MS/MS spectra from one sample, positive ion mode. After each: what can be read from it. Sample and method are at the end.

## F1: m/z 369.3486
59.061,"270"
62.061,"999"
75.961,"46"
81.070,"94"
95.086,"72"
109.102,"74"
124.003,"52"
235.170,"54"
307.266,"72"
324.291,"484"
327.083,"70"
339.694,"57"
Probably NAE 20:2, C22H41NO2, as [M+NH4]+. Eluted at 688 s.
Assigned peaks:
59.061 C2H7N2+
62.061 C2H8NO+
81.070 C6H9+
95.086 C7H11+
109.102 C8H13+
324.291 C20H38NO2+

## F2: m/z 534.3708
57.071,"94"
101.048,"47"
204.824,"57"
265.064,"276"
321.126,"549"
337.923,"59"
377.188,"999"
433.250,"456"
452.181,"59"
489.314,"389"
Precursor loses C2H7N to 489.314. Small ions: 57.071 C4H9+. Formula candidates: C31H53NO4P+ (score 0.35, explains 80%). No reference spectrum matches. Eluted at 753 s.

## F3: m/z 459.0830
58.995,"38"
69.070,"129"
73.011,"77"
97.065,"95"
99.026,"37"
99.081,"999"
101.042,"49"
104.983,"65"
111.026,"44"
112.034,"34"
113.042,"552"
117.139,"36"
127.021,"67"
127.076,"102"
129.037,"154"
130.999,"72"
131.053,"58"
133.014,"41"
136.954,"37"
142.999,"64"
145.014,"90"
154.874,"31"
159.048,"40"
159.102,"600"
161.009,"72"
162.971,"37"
Small ions: 159.102 C8H15O3+, 127.076 C7H11O2+, 99.081 C6H11O+, 97.065 C6H9O+, 69.070 C5H9+. No confident formula. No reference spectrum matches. Eluted at 681 s.

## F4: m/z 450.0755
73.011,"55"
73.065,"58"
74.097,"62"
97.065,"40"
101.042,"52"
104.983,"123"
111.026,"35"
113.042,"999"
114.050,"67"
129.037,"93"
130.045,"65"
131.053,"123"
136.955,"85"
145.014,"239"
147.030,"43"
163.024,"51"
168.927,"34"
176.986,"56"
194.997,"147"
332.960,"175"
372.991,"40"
Small ions: 74.097 C4H12N+, 73.065 C4H9O+. No confident formula. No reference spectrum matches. Eluted at 687 s.

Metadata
Mass spectrometer: Q Exactive
Extract: methanol-water 4:1
Method: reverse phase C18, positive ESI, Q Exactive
Material: Onions
Title: Burger ingredients common human diet
